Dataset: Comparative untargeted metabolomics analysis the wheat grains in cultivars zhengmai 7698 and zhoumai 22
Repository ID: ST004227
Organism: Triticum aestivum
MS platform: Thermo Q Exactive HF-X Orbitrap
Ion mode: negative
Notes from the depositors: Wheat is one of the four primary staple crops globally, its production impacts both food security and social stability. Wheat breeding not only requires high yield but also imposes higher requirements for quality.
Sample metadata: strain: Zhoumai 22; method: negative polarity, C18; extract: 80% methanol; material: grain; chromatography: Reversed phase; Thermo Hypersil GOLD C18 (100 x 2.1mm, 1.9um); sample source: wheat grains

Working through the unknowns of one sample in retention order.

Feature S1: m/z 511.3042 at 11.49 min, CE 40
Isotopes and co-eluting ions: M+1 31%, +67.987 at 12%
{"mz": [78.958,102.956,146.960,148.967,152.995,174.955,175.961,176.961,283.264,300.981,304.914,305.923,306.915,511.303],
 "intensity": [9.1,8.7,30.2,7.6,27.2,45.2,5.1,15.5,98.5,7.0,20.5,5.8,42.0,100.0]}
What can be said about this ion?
C24H48O9P-; most likely C24H49O9P as [M-H]-. No structure assigned.

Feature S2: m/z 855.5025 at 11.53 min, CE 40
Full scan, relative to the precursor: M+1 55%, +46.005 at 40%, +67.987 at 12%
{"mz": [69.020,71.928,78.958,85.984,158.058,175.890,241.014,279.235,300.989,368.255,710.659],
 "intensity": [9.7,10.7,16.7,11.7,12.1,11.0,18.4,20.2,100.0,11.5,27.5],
 "annotation": ["","","O3P-","","","","","","","C21H36O5-•",""]}
Annotation?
Tentatively the lipid PI 36:5 (C45H77O13P, [M-H]-).

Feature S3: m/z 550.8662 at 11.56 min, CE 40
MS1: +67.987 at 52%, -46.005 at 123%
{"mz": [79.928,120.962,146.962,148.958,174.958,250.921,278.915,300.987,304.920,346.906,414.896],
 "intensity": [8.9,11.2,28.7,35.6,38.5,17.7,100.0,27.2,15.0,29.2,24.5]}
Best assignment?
Reads as inorganic or metal-containing ion.

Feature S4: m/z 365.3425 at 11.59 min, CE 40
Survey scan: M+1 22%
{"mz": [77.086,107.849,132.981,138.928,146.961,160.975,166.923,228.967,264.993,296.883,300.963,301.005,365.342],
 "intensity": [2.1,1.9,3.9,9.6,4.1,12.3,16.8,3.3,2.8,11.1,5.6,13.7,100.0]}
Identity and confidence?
Ion formula probably C24H45O2-.

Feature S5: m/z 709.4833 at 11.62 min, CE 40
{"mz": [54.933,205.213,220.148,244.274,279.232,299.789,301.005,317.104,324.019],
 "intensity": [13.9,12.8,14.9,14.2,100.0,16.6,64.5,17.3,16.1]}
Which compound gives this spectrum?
Ion formula probably C40H70O8P-. This scan alone may not settle the call. The spectrum may be mixed.

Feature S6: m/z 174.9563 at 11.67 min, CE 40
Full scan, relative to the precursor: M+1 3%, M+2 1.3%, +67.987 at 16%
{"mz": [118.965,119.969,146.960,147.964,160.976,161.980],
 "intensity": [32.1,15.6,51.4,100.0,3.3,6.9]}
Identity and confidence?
Reads as inorganic or metal-containing ion.

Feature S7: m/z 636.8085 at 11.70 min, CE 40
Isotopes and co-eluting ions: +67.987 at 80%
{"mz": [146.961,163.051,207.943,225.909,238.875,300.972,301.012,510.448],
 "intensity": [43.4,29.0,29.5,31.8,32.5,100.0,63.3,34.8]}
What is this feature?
Reads as inorganic or metal-containing ion.

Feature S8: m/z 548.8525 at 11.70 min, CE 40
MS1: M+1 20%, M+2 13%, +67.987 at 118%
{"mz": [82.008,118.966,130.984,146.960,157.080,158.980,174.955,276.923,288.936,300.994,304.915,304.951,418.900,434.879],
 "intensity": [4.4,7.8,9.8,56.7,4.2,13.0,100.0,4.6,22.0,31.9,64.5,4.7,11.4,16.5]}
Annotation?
Reads as inorganic or metal-containing ion.

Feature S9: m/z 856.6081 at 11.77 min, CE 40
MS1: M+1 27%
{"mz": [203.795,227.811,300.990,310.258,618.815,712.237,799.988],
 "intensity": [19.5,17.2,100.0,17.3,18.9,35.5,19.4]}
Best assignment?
Ion formula probably C47H87NO10P-. Much of the strong signal is not assigned to this ion.

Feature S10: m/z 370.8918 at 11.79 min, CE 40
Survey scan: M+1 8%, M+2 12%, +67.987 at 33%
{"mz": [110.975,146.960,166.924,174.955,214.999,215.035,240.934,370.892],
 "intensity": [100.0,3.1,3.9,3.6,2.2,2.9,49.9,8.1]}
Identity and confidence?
Reads as inorganic or metal-containing ion.

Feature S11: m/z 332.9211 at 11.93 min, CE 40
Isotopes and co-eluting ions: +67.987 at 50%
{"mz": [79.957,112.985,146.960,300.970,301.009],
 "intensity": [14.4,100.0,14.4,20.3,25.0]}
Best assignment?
Reads as inorganic or metal-containing ion.

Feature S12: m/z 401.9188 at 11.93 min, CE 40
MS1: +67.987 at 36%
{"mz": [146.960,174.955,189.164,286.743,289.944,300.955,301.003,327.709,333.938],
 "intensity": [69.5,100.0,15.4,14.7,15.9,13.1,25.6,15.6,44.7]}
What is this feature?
Ion formula probably C13H6Cl2N3O4S2-.

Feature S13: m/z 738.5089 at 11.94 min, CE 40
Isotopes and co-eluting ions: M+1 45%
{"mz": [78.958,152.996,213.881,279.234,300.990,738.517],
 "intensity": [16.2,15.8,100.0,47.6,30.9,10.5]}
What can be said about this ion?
Ion formula probably C41H73NO8P-.

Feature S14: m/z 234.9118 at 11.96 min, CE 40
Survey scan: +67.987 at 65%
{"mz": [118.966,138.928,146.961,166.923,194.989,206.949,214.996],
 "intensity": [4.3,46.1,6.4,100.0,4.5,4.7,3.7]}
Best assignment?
Reads as inorganic or metal-containing ion.

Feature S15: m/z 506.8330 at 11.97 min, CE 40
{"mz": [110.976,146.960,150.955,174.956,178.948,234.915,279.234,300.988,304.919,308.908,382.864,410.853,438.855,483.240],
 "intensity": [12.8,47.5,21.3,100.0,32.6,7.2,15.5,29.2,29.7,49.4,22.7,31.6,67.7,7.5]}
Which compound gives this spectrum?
Reads as inorganic or metal-containing ion. The spectrum may be mixed.
